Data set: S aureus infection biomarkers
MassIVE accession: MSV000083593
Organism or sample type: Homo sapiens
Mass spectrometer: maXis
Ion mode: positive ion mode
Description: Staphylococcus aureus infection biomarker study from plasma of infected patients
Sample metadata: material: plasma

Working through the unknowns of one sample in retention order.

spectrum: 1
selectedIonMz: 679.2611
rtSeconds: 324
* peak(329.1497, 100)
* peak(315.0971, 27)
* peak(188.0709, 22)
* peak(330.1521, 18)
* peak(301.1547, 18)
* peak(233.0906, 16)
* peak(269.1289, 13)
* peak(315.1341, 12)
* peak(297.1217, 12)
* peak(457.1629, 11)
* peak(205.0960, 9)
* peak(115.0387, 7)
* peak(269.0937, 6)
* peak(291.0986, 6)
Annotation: Tentative formulas, best first: C37H40N2NaO9+ (94% of fragment height). By mass alone: 115.0387 C5H7O3+.

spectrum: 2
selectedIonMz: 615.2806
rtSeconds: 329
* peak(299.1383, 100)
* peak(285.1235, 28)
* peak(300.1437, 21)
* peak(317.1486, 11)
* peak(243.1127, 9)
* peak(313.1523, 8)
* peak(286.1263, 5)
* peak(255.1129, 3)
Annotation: Ion formula probably C34H39N4O7+.
Fragment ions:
- 243.1127: C14H15N2O2+
- 285.1235: C16H17N2O3+
- 299.1383: C17H19N2O3+
- 313.1523: C18H21N2O3+
- 317.1486: C17H21N2O4+

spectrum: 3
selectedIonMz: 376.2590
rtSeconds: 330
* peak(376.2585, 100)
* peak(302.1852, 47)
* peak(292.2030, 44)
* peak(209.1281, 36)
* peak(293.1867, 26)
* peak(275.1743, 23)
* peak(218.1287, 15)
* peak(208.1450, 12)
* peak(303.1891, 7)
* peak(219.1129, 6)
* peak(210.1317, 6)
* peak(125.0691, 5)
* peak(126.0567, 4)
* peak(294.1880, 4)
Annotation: [M+H]+ of C21H33N3O3, probably CC(C)(C)C(=O)Nc1cc(NC(=O)C(C)(C)C)cc(NC(=O)C(C)(C)C)c1. Class: Benzene and substituted derivatives.
Fragment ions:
- 208.1450: C13H20O2+•
- 209.1281: C11H17N2O2+
- 218.1287: C12H16N3O+
- 219.1129: C12H15N2O2+
- 275.1743: C16H23N2O2+ (*c1cc(NC(=O)C(C)(C)C)cc(NC(=O)C(C)(C)C)c1)
- 293.1867: C19H23N3+•
- 302.1852: C17H24N3O2+
- 376.2585: C21H34N3O3+ (precursor)
Chance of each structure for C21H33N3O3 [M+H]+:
- CC(C)(C)C(=O)Nc1cc(NC(=O)C(C)(C)C)cc(NC(=O)C(C)(C)C)c1, p=70%
- not listed, p=30%

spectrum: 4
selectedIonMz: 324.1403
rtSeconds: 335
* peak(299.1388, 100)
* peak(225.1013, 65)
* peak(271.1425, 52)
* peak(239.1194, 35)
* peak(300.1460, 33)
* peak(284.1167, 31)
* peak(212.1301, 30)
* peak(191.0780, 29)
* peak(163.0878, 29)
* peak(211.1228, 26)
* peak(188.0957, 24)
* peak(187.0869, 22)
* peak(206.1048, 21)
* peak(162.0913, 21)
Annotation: Likely calcium adduct ion: CaC16H27NOCl+.

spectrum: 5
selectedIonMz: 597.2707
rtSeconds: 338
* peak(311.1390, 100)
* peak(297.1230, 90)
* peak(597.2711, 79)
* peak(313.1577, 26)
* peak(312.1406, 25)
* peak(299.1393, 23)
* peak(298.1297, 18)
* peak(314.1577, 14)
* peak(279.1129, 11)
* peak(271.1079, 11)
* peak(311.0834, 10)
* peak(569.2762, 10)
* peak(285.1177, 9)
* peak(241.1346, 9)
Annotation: Likely formula C34H36N4O6 ([M+H]+, ion C34H37N4O6+).
Fragment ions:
- 271.1079: C15H15N2O3+
- 279.1129: C17H15N2O2+
- 285.1177: C11H17N4O5+
- 297.1230: C17H17N2O3+
- 298.1297: C17H18N2O3+•
- 299.1393: C17H19N2O3+
- 311.1390: C18H19N2O3+
- 313.1577: C23H21O+
- 314.1577: C15H24NO6+
- 569.2762: C33H37N4O5+
- 597.2711: C34H37N4O6+ (precursor)
Chance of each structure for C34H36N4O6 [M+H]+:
- C=CC1=C(C)C(C=c2[nH]c(=Cc3[nH]c(C=C4NC(=O)C(C)=C4C=C)c(C)c3CCC(=O)O)c(CCC(=O)OC)c2C)=NC1=O (in silico), p=5%
- C=CC1=C(C)C(C=c2[nH]c(=Cc3[nH]c(C=C4NC(=O)C(C)=C4C=C)c(C)c3CCC(=O)OC)c(CCC(=O)O)c2C)=NC1=O (in silico), p=5%
- not listed, p=90%

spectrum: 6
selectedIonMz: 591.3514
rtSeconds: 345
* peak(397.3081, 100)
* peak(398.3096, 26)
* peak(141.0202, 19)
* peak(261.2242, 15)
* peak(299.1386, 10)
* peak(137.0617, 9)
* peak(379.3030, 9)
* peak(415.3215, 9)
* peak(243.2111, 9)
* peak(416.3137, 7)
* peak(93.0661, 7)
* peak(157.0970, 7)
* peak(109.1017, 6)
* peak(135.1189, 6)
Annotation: Ion formula probably C33H51O9+. This ion alone may not settle the call.
Fragment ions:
- 109.1017: C8H13+
- 243.2111: C18H27+
- 379.3030: C20H43O6+
- 397.3081: C27H41O2+
- 415.3215: C27H43O3+

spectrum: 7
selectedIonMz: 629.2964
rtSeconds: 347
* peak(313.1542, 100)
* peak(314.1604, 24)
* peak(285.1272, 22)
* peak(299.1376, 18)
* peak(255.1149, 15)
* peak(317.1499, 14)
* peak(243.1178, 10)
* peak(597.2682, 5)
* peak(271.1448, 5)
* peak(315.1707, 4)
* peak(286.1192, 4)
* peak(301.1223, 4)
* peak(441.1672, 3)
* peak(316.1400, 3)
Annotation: Ion formula probably C35H41N4O7+.
Fragment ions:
- 243.1178: C7H19N2O7+
- 255.1149: C20H15+
- 285.1272: C21H17O+
- 299.1376: C17H19N2O3+
- 301.1223: C21H17O2+
- 313.1542: C18H21N2O3+
- 315.1707: C18H23N2O3+
- 317.1499: C17H21N2O4+
- 597.2682: C34H37N4O6+

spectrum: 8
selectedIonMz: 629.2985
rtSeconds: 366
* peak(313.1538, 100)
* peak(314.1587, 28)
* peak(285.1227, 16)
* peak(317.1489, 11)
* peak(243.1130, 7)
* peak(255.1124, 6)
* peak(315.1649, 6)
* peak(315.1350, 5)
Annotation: Ion formula probably C35H41N4O7+. Class: Tetrapyrroles and derivatives.
Fragment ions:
- 243.1130: C14H15N2O2+
- 255.1124: C15H15N2O2+
- 285.1227: C16H17N2O3+
- 313.1538: C18H21N2O3+
- 317.1489: C17H21N2O4+

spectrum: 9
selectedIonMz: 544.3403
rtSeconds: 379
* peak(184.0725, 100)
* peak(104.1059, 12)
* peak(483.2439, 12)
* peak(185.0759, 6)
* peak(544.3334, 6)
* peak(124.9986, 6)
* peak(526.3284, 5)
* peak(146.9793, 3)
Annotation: Likely the lipid LPC 20:4 (C28H50NO7P, [M+H]+).
Fragment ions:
- 104.1059: C5H14NO+
- 124.9986: C2H6O4P+
- 184.0725: C5H15NO4P+
- 526.3284: C28H49NO6P+
- 544.3334: C28H51NO7P+ (precursor)

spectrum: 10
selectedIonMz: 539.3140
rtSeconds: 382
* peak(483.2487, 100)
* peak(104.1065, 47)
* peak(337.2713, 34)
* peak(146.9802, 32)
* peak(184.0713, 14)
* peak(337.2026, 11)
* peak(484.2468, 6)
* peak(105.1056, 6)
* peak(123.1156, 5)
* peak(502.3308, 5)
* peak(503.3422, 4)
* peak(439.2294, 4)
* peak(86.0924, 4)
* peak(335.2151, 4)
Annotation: Tentative formulas, best first: C28H47N2O6S+ (80% of fragment height). Mass differences fit C4H8 to 483.2487. By mass alone: 104.1065 C5H14NO+. Possible markers: 104.1065 (choline).

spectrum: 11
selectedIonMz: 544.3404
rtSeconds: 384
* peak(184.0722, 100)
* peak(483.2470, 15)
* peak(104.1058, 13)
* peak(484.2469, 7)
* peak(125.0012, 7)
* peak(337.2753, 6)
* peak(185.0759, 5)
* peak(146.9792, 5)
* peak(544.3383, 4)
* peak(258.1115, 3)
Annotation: Likely the lipid LPC 20:4 (C28H50NO7P, [M+H]+).
Fragment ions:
- 104.1058: C5H14NO+
- 184.0722: C5H15NO4P+
- 544.3383: C28H51NO7P+ (precursor)

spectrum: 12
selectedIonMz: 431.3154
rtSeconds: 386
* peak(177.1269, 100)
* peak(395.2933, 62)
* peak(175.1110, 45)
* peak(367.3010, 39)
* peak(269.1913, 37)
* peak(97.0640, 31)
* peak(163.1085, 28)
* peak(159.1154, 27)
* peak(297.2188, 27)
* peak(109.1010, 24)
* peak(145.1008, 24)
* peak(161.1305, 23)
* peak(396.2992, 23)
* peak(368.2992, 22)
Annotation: [M+H]+ of C27H42O4, probably CC(CCCC(C)C1CCC2C3C(O)CC4=CC(=O)CCC4(C)C3CCC12C)C(=O)O.
Fragment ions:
- 97.0640: C6H9O+
- 109.1010: C8H13+
- 145.1008: C11H13+
- 159.1154: C12H15+
- 175.1110: C12H15O+
- 177.1269: C12H17O+
- 297.2188: C21H29O+
- 395.2933: C27H39O2+
Chance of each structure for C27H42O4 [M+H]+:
- CC(CCCC(C)C1CCC2C3C(O)CC4=CC(=O)CCC4(C)C3CCC12C)C(=O)O, p=81%
- CC(CCCC(C)C1CCC2C3CCC4=CC(=O)C(O)CC4(C)C3CCC12C)C(=O)O, p=7%
- not listed, p=12%

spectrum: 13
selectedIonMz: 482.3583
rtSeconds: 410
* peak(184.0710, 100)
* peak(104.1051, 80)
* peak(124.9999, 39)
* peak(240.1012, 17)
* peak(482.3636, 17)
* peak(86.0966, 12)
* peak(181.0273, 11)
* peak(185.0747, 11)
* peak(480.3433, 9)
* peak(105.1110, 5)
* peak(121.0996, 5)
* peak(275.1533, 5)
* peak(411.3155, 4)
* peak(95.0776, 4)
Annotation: Ion formula C24H53NO6P+; adduct and structure open. A better scan would help confirm this. Much of the strong signal is not assigned to this ion.

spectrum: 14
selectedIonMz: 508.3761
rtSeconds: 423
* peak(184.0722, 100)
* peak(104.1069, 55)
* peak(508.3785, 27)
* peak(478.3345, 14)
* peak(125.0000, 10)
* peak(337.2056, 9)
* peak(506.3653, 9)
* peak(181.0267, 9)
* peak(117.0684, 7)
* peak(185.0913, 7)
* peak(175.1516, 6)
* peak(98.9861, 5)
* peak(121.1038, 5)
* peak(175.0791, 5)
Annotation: Likely formula C26H54NO6P ([M+H]+, ion C26H55NO6P+).
Fragment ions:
- 104.1069: C5H14NO+
- 117.0684: C9H9+
- 125.0000: C2H6O4P+
- 184.0722: C5H15NO4P+
- 508.3785: C26H55NO6P+ (precursor)

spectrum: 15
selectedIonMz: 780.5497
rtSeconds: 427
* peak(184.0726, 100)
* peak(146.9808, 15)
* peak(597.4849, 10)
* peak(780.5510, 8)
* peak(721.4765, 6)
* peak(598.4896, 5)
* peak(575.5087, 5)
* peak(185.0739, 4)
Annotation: Ion formula probably C42H80NNaO8P+. Class: Glycerophospholipids.
Fragment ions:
- 146.9808: C2H5NaO4P+
- 721.4765: C39H71NaO8P+
- 780.5510: C42H80NNaO8P+ (precursor)

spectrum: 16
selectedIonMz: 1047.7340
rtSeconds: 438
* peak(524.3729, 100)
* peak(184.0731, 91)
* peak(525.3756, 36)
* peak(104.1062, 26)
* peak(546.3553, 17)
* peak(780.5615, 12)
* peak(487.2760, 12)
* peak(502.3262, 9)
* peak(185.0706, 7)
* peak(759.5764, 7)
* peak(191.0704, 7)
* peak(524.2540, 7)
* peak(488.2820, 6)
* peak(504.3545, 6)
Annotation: Ion formula C52H109N2O14P2+; adduct and structure open. Much of the strong signal is not assigned to this ion.

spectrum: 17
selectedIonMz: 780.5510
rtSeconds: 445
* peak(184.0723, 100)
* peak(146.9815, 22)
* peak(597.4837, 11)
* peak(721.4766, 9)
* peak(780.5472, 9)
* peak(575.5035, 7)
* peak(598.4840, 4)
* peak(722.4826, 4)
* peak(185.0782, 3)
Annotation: Ion formula probably C42H80NNaO8P+.
Fragment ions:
- 146.9815: C2H5NaO4P+
- 721.4766: C39H71NaO8P+
- 780.5472: C42H80NNaO8P+ (precursor)

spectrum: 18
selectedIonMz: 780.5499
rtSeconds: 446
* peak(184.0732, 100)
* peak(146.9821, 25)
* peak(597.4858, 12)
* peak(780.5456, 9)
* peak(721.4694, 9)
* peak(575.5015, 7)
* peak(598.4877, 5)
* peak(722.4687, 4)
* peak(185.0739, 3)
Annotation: Ion formula probably C42H80NNaO8P+. Class: Glycerophospholipids.
Fragment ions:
- 146.9821: C2H5NaO4P+
- 780.5456: C42H80NNaO8P+ (precursor)

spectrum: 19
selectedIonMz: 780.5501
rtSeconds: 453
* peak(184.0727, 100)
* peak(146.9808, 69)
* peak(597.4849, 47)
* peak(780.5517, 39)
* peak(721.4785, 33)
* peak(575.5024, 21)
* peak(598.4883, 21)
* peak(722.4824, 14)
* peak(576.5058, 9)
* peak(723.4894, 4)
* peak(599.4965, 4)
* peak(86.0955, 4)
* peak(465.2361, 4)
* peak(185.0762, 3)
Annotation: Ion formula probably C42H80NNaO8P+. Class: Glycerophospholipids.
Fragment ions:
- 146.9808: C2H5NaO4P+
- 575.5024: C37H67O4+
- 599.4965: C37H68NaO4+
- 721.4785: C39H71NaO8P+
- 723.4894: C39H73NaO8P+
- 780.5517: C42H80NNaO8P+ (precursor)

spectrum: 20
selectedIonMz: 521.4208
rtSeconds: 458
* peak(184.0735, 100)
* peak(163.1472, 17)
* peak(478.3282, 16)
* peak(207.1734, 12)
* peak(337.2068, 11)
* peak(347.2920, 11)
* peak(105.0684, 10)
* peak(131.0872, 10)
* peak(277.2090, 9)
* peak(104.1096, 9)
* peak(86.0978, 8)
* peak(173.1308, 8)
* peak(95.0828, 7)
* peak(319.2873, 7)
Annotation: By mass alone: 163.1472 C12H19+.

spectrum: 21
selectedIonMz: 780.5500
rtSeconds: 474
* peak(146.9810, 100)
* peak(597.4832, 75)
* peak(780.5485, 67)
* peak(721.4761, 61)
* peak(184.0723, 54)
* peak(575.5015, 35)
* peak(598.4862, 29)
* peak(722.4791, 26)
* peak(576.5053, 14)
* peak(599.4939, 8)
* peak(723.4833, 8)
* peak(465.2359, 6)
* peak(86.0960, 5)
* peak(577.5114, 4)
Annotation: Likely formula C42H80NO8P ([M+Na]+, ion C42H80NNaO8P+). Class: Glycerophospholipids.
Fragment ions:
- 86.0960: C5H12N+
- 146.9810: C2H5NaO4P+
- 465.2359: C23H39NaO6P+
- 721.4761: C39H71NaO8P+
- 780.5485: C42H80NNaO8P+ (precursor)

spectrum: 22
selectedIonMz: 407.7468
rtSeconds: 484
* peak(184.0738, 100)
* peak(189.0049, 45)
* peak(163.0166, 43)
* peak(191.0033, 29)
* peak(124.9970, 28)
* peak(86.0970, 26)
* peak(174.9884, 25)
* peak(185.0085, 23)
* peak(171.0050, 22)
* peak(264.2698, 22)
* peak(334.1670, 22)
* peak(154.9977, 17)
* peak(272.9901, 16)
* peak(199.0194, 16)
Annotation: By mass alone: 86.0970 C5H12N+.

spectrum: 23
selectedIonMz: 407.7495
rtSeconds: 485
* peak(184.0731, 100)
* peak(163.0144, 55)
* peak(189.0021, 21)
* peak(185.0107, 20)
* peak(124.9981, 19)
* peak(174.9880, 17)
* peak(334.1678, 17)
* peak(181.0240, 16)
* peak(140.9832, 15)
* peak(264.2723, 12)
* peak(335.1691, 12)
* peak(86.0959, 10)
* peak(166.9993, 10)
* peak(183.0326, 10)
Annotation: By mass alone: 86.0959 C5H12N+.

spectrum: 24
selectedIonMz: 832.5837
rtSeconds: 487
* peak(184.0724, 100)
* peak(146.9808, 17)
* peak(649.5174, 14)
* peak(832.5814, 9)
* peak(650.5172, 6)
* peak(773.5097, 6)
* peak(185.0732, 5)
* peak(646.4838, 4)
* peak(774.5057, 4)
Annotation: Ion formula probably C46H84NNaO8P+.
Fragment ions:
- 146.9808: C2H5NaO4P+
- 773.5097: C43H75NaO8P+
- 832.5814: C46H84NNaO8P+ (precursor)

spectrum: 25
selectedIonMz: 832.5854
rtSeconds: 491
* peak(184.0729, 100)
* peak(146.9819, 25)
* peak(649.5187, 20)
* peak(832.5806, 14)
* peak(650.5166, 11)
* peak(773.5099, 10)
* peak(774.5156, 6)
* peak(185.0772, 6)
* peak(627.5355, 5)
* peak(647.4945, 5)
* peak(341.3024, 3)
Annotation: Ion formula probably C46H84NNaO8P+.
Fragment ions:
- 146.9819: C2H5NaO4P+
- 649.5187: C43H69O4+
- 773.5099: C43H75NaO8P+
- 832.5806: C46H84NNaO8P+ (precursor)

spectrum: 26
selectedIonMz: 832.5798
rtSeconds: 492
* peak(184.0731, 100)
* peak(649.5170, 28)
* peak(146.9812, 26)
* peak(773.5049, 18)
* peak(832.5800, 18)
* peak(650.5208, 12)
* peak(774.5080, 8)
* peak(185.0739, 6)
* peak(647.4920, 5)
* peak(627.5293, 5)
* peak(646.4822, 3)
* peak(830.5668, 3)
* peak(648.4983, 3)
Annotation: Ion formula probably C46H84NNaO8P+.
Fragment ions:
- 146.9812: C2H5NaO4P+
- 773.5049: C43H75NaO8P+
- 832.5800: C46H84NNaO8P+ (precursor)

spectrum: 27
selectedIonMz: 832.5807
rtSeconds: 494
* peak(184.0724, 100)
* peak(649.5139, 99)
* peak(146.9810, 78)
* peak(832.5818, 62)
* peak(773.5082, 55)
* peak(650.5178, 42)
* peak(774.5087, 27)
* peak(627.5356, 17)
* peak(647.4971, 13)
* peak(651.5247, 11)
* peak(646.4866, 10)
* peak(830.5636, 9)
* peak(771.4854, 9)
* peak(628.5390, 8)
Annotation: Ion formula probably C46H84NNaO8P+.
Fragment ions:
- 146.9810: C2H5NaO4P+
- 773.5082: C43H75NaO8P+
- 832.5818: C46H84NNaO8P+ (precursor)

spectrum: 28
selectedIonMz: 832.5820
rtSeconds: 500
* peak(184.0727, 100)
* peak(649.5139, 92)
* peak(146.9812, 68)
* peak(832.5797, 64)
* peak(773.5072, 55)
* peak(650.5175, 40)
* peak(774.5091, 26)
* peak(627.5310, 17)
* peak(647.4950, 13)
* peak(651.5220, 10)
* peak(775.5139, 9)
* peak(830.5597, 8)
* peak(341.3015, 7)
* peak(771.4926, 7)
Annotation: Ion formula probably C46H84NNaO8P+.
Fragment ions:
- 146.9812: C2H5NaO4P+
- 341.3015: C21H41O3+
- 773.5072: C43H75NaO8P+
- 832.5797: C46H84NNaO8P+ (precursor)

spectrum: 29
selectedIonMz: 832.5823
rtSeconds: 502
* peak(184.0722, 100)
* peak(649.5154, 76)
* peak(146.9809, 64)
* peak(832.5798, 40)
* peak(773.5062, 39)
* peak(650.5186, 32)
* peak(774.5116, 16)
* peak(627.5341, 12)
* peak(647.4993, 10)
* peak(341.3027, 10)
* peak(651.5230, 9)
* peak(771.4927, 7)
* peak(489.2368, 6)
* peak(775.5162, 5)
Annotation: Ion formula probably C46H84NNaO8P+.
Fragment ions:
- 146.9809: C2H5NaO4P+
- 341.3027: C21H41O3+
- 489.2368: C25H39NaO6P+
- 627.5341: C41H71O4+
- 773.5062: C43H75NaO8P+
- 832.5798: C46H84NNaO8P+ (precursor)
